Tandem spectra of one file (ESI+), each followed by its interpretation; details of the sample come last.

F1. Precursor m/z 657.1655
452.288, 0.051; 424.294, 0.045; 381.253, 0.093; 353.257, 0.086; 334.064, 0.219; 333.060, 1.000 (C16H13O8+); 268.167, 0.183 (C15H24O4+•); 242.149, 0.041; 211.146, 0.043; 183.148, 0.061
Assignment: Ion C28H33O18+, likely [M+H]+ of C28H32O18; structure open. Class: Flavonoids. Estimated probability 0.87. Eluted at 218 s.

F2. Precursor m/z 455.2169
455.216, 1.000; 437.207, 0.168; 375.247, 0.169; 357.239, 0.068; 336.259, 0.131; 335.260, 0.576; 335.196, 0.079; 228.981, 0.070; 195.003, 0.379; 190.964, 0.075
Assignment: Composition C21H37NaO7P+; not identified further. This scan alone may not settle the call. Eluted at 408 s.

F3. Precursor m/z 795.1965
795.197, 1.000 (C33H40NaO21+ precursor); 649.107, 0.035; 634.151, 0.078; 633.142, 0.282 (C27H30NaO16+); 381.071, 0.059; 363.065, 0.031; 348.101, 0.113; 347.094, 0.594 (C12H20NaO10+); 287.060, 0.050 (C8H15O11+); 145.050, 0.050 (C6H9O4+)
Assignment: Tentatively O=c1c(OC2OC(CO)C(O)C(O)C2O)c(-c2ccc(O)cc2)oc2cc(OC3OC(CO)C(O)C(O)C3OC3OC(CO)C(O)C(O)C3O)cc(O)c12 or a related isomer (C33H40O21, [M+Na]+). Class: Flavonoids. Estimated probability 0.52. Eluted at 176 s.
Candidates for C33H40O21 [M+Na]+, with the chance of each: Kaempferol 3-sophoroside-7-glucoside, O=c1c(OC2OC(CO)C(O)C(O)C2OC2OC(CO)C(O)C(O)C2O)c(-c2ccc(O)cc2)oc2cc(OC3OC(CO)C(O)C(O)C3O)cc(O)c12: 0.07 | O=c1c(OC2OC(CO)C(O)C(O)C2O)c(-c2ccc(O)cc2)oc2cc(OC3OC(CO)C(O)C(O)C3OC3OC(CO)C(O)C(O)C3O)cc(O)c12: 0.05 | none of these: 0.88

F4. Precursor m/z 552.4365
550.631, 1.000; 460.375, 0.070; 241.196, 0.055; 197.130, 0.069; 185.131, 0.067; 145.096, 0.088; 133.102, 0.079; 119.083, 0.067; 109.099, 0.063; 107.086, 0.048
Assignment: Low-mass fragments fit 145.096 C6H13N2O2+, 133.102 C10H13+. Eluted at 679 s.

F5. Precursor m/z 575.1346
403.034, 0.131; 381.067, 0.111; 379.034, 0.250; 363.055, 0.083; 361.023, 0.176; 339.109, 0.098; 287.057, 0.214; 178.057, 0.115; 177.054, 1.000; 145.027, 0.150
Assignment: Candidate ion formulas, none certain: C22H27N2O16+ (score 0.11, explains 94%). Eluted at 200 s.

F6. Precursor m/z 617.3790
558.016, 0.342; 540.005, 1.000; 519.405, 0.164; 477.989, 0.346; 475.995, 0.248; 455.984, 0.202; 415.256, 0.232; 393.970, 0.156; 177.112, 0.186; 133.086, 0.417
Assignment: Tentative composition C32H58O9P+. Another ion of the same compound would help confirm this. Some main peaks are unassigned, so the spectrum may be mixed. Eluted at 486 s.

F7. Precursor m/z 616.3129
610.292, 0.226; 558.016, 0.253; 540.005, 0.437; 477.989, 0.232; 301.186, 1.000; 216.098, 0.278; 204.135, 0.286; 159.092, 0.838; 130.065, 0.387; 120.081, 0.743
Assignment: Low-mass fragments fit 130.065 C9H8N+, 120.081 C8H10N+. Possible markers: 130.065 (indole methylene), 120.081 (phenylalanine immonium). Eluted at 267 s.

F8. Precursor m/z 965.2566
450.112, 0.067; 449.107, 0.250 (C21H21O11+); 356.105, 0.114; 355.102, 0.717 (C16H19O9+); 338.096, 0.044; 337.092, 0.217 (C16H17O8+); 288.058, 0.069; 287.055, 0.474 (C15H11O6+); 194.053, 0.116; 193.049, 1.000 (C10H9O4+)
Assignment: Tentatively COc1cc(C=CC(=O)OC2C(OC3C(Oc4c(-c5ccc(O)cc5)oc5cc(OC6OC(CO)C(O)C(O)C6O)cc(O)c5c4=O)OC(CO)C(O)C3O)OC(CO)C(O)C2O)cc(O)c1O or a related isomer (C43H48O25, [M+H]+). Class: Flavonoids. Estimated probability 0.53. Eluted at 185 s.
Candidates for C43H48O25 [M+H]+, with the chance of each: COc1cc(C=CC(=O)OC2C(OC3C(Oc4c(-c5ccc(O)cc5)oc5cc(OC6OC(CO)C(O)C(O)C6O)cc(O)c5c4=O)OC(CO)C(O)C3O)OC(CO)C(O)C2O)cc(O)c1O: 0.15 | none of these: 0.85

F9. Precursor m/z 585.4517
585.453, 1.000 (C37H61O5+ precursor); 567.442, 0.197 (C37H59O4+); 335.260, 0.233 (C21H35O3+); 307.229, 0.251; 173.133, 0.171 (C13H17+); 159.117, 0.167 (C12H15+); 135.116, 0.208 (C10H15+); 133.100, 0.218 (C10H13+); 121.102, 0.169 (C9H13+); 95.085, 0.180 (C7H11+)
Assignment: Composition C37H61O5+; not identified further. Class: Glycerolipids. Estimated probability 1.00. Eluted at 588 s.

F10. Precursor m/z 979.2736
450.111, 0.062; 449.109, 0.213 (C21H21O11+); 370.122, 0.120; 369.118, 0.632 (C17H21O9+); 352.111, 0.049; 351.107, 0.270 (C17H19O8+); 288.057, 0.069; 287.055, 0.466 (C15H11O6+); 208.069, 0.114; 207.065, 1.000 (C11H11O4+)
Assignment: Tentatively COc1cc(C=CC(=O)OC2C(OC3C(Oc4c(-c5ccc(O)cc5)oc5cc(OC6OC(CO)C(O)C(O)C6O)cc(O)c5c4=O)OC(CO)C(O)C3O)OC(CO)C(O)C2O)cc(OC)c1O or a related isomer (C44H50O25, [M+H]+). Class: Flavonoids. Estimated probability 0.53. Eluted at 198 s.
Candidates for C44H50O25 [M+H]+, with the chance of each: COc1cc(C=CC(=O)OC2C(OC3C(Oc4c(-c5ccc(O)cc5)oc5cc(OC6OC(CO)C(O)C(O)C6O)cc(O)c5c4=O)OC(CO)C(O)C3O)OC(CO)C(O)C2O)cc(OC)c1O: 0.11 | COc1cc(C=CC(=O)OC2C(Oc3c(-c4ccc(O)cc4)oc4cc(OC5OC(CO)C(O)C(O)C5OC5OC(CO)C(O)C(O)C5O)cc(O)c4c3=O)OC(CO)C(O)C2O)cc(OC)c1O: 0.10 | COc1cc(C=CC(=O)OCC2OC(OC3C(Oc4c(-c5ccc(O)cc5)oc5cc(OC6OC(CO)C(O)C(O)C6O)cc(O)c5c4=O)OC(CO)C(O)C3O)C(O)C(O)C2O)cc(OC)c1O: 0.04 | none of these: 0.75

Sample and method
Source given for the study: food metagenome
Instrument: maXis
Sample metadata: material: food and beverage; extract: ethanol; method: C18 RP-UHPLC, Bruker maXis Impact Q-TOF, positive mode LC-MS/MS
Dataset: Global Foodomics dataset 3500
